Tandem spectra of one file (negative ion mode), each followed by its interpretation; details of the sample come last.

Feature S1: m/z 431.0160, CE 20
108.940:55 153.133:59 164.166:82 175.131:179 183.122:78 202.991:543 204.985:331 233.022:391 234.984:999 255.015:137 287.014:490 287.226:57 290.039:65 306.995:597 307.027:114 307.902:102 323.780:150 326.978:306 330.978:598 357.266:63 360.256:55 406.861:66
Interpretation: Candidate ion formulas, none certain: C13H13N4O9P2- (score 0.09, explains 71%). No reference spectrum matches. RT 0.1 min.

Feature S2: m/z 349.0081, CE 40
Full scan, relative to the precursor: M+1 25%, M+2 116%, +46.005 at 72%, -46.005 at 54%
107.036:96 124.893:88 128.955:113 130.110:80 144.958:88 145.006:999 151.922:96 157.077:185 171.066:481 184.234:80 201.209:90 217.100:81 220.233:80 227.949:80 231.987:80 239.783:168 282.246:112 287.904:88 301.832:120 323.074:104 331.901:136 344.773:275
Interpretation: Candidate ion formulas, none certain: C12H14ClN2O4S2- (score 0.10, explains 28%). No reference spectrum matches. RT 0.3 min.

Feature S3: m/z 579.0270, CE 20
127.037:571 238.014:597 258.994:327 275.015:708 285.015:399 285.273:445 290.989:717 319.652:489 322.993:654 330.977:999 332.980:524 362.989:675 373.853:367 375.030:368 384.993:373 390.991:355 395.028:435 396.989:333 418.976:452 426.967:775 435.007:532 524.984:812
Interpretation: Tentative composition C15H21N2O18P2-. (p = 0.85). RT 0.3 min.
Candidates for C15H22N2O18P2 [M-H]-, with the chance of each: Uridine 5'-diphosphoglucuronic acid, O=C(O)C1OC(OP(=O)(O)OP(=O)(O)OCC2OC(n3ccc(=O)[nH]c3=O)C(O)C2O)C(O)C(O)C1O, p=0.24; not listed, p=0.76
Assigned peaks: 258.994 C5H7O12-; 275.015 C8H7N2O9-; 322.993 C6H13O11P2-; 362.989 C8H13O12P2-; 375.030 C12H11N2O12-; 390.991 C9H12O15P- (C6H9N2O3P lost); 395.028 C13H17O10P2- (C2H4N2O8 lost); 426.967 C8H13O16P2- (C7H8N2O2 lost); 435.007 C13H12N2O13P- (C2H9O5P lost)

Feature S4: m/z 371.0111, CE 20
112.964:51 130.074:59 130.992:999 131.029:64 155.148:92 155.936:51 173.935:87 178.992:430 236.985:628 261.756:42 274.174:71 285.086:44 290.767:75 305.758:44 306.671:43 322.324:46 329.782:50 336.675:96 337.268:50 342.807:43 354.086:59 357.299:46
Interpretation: Candidate ion formulas, none certain: C14H12ClN2O6S- (score 0.33, explains 44%). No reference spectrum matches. RT 0.7 min.

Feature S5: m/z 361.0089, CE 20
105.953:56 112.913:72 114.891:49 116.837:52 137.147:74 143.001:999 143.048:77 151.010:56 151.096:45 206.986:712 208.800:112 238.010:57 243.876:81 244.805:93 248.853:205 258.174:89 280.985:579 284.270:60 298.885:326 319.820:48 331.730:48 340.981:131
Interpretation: Candidate ion formulas, none certain: C13H14ClN2O4S2- (score 0.16, explains 45%). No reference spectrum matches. RT 0.8 min.

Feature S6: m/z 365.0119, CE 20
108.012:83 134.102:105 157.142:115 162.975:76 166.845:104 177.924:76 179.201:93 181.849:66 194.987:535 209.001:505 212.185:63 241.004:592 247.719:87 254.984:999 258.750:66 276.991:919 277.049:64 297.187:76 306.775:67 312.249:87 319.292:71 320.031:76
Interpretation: Candidate ion formulas, none certain: C11H13N2O8S2- (score 0.38, explains 56%). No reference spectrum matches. RT 0.9 min.

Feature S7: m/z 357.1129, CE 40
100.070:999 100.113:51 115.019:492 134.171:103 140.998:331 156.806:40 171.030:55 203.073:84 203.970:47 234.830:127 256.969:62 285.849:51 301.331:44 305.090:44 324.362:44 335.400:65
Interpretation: No formula scored well. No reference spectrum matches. The spectrum may be mixed. RT 1.2 min.

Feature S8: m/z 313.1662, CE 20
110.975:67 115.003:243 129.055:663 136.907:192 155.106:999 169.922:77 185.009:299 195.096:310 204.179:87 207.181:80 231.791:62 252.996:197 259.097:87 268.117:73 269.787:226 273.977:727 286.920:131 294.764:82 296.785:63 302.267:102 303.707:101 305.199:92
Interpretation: Tentative composition C16H25O6-. Much of the strong signal is not assigned to this ion. The spectrum may be mixed. RT 1.3 min.

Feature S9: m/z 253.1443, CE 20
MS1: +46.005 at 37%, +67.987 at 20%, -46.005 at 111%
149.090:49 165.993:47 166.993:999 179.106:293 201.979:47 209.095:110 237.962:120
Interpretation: Tentative composition C14H21O4-. Much of the strong signal is not assigned to this ion. RT 1.4 min.

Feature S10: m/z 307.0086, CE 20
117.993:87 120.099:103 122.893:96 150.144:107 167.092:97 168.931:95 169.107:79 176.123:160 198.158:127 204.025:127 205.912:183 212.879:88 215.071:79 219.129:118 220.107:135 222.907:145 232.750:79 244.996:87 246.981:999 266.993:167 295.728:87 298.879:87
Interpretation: No formula scored well. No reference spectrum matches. RT 1.7 min.

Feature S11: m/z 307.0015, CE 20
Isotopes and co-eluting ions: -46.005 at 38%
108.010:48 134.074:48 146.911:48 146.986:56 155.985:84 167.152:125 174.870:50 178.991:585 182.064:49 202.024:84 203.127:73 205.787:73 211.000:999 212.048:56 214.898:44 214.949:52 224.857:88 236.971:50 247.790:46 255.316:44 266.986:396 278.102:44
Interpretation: Tentative composition C14H8ClO6-. Much of the strong signal is not assigned to this ion. RT 2.9 min.

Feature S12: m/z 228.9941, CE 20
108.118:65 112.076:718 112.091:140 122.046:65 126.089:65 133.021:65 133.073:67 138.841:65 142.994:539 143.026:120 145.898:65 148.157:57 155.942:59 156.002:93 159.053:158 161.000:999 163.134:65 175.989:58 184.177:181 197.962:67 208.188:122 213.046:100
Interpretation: Neutral losses: C3H2O3 to 142.994. No formula scored well. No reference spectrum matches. RT 3.0 min.

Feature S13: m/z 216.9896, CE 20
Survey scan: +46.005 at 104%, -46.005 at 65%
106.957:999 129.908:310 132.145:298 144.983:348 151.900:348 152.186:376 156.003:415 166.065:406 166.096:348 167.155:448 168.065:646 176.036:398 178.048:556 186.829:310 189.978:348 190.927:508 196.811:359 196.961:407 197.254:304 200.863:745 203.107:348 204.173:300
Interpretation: Neutral losses: HCN to 189.978. No formula scored well. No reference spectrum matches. RT 3.0 min.

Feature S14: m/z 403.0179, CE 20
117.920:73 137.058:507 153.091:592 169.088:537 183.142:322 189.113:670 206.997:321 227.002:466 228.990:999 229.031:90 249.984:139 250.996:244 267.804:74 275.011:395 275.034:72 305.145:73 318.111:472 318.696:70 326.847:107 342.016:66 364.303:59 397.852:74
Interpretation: Candidate ion formulas, none certain: C17H17Cl2O5S- (score 0.08, explains 50%). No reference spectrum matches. RT 3.2 min.

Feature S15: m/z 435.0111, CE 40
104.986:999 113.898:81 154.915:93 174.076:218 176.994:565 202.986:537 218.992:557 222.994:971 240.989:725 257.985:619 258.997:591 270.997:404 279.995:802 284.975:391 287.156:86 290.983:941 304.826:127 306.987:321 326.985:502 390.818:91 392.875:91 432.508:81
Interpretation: Candidate ion formulas, none certain: C12H13N4O10P2- (score 0.30, explains 81%). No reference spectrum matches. RT 3.3 min.

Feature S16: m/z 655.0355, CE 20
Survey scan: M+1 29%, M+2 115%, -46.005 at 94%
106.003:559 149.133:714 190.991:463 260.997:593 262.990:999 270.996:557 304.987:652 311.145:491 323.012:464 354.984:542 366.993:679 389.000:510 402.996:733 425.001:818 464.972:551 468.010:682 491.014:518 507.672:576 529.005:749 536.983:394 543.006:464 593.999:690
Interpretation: No formula scored well. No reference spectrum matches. RT 3.6 min.

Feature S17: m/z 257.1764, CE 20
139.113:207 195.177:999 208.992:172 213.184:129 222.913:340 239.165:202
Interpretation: Ion C14H25O4-, likely [M-H]- of C14H26O4; structure open. The spectrum may be mixed. RT 3.6 min.

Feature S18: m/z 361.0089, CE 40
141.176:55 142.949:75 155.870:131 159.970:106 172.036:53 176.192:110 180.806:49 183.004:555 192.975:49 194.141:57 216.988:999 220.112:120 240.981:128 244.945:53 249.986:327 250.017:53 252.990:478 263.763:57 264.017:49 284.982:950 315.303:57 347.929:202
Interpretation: Candidate ion formulas, none certain: C13H14ClN2O4S2- (score 0.14, explains 57%). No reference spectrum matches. RT 3.6 min.

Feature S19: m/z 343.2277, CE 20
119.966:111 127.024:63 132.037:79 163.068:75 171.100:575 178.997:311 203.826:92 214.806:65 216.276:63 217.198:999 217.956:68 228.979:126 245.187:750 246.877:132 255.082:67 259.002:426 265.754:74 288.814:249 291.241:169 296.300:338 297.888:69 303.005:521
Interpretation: Tentative composition C22H31O3-. Much of the strong signal is not assigned to this ion. The spectrum may be mixed. RT 3.7 min.

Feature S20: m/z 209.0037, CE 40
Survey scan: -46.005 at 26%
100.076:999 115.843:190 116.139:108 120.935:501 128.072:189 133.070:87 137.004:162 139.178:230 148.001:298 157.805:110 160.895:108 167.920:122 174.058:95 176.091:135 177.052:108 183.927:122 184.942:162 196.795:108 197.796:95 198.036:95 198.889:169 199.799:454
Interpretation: No formula scored well. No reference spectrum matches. RT 3.8 min.

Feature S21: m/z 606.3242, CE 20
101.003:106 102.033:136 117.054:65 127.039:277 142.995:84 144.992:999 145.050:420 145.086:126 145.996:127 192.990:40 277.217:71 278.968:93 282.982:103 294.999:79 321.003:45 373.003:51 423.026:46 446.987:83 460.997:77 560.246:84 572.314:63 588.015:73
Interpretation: No formula scored well. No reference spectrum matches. RT 4.0 min.

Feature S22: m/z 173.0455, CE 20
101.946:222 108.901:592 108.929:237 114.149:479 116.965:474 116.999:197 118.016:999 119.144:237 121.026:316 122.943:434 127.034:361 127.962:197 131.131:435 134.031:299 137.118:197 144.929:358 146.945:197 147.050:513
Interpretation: Tentative composition C7H9O5-. Much of the strong signal is not assigned to this ion. RT 4.1 min.

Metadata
MS platform: Agilent 6560 Ion Mobility
Run type: pooled QC
Method: negative mode, DDA, reversed phase lipidomics
Sample: material: Kidney; chromatography: Reversed phase; Thermo Hypersil GOLD aQ (100 x 2.1mm,1.9um)
Data set: Hypertonic stress promotes intracellular lipid accumulation via glutamine anaplerosis
Accession: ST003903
